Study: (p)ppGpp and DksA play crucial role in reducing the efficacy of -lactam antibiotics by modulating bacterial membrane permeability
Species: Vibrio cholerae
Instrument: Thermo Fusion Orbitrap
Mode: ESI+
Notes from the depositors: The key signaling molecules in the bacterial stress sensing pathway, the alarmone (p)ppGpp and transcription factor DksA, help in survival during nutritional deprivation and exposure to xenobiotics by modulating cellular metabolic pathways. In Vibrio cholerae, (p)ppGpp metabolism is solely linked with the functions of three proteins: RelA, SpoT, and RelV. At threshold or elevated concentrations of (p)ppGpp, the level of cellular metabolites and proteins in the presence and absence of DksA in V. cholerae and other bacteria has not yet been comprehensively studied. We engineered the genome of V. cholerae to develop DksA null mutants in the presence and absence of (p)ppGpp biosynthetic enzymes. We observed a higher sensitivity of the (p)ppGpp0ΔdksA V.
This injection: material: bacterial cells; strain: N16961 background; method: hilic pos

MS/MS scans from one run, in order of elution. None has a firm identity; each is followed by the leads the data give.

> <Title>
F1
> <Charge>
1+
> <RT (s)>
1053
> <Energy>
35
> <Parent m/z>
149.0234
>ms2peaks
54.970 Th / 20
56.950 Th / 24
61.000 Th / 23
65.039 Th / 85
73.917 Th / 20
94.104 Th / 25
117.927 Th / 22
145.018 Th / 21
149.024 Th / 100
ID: Ion formula C8H5O3+; adduct and structure open. Possibly formed in the source.

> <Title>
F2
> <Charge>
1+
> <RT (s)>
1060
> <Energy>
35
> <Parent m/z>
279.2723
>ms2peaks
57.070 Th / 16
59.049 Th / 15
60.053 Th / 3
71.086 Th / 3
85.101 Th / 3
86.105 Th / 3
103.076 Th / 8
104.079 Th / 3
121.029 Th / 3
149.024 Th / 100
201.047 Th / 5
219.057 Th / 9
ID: Ion formula C15H36NO3+; adduct and structure open. What was isolated is the M+1 isotope of that ion. The spectrum may be mixed.

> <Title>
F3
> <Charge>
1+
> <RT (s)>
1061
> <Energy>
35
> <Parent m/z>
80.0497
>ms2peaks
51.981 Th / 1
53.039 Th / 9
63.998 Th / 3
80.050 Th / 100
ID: Best ion formula, uncertain: C5H6N+. Possibly formed in the source.
Assigned peaks: 80.050 precursor; 53.039 C4H5+ (loss of HCN)

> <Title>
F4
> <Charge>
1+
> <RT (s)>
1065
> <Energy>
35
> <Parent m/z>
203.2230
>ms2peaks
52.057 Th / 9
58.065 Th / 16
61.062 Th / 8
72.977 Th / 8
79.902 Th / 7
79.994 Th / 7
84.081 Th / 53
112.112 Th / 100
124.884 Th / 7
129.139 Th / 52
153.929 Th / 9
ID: Ion formula C10H27N4+; adduct and structure open. Likely class: Organonitrogen compounds. A better scan would help confirm this.
Assigned peaks: 129.139 C7H17N2+ (loss of C3H10N2); 84.081 C5H10N+ (loss of C5H17N3); 58.065 C3H8N+ (loss of C7H19N3)

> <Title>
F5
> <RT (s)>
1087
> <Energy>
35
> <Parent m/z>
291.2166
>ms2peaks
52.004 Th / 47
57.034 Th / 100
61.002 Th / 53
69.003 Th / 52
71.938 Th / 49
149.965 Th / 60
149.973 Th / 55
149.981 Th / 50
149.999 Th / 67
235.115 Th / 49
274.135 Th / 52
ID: Best ion formula, uncertain: C15H31O5+. Some main peaks are unassigned, so the spectrum may be mixed.

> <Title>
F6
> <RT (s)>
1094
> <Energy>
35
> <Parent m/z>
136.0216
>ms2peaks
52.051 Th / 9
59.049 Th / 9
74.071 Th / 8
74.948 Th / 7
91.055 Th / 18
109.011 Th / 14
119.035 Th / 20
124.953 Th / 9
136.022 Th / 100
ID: Ion formula C7H6NS+; adduct and structure open. A better scan would help confirm this. The spectrum may be mixed.

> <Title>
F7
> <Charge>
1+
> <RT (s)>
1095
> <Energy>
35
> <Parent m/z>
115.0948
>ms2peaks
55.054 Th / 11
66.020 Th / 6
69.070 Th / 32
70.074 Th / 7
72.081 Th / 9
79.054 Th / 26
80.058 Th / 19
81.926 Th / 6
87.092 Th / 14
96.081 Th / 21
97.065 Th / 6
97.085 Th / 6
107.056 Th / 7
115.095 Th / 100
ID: Tentatively Caprolactam, OC1=NCCCCC1 (C6H11NO, [M+H]+). What was isolated is the M+1 isotope of that ion. The spectrum may be mixed.

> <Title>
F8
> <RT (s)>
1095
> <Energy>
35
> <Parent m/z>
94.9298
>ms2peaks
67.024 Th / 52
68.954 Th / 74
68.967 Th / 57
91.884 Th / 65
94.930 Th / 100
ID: Reads as inorganic or metal-containing ion.
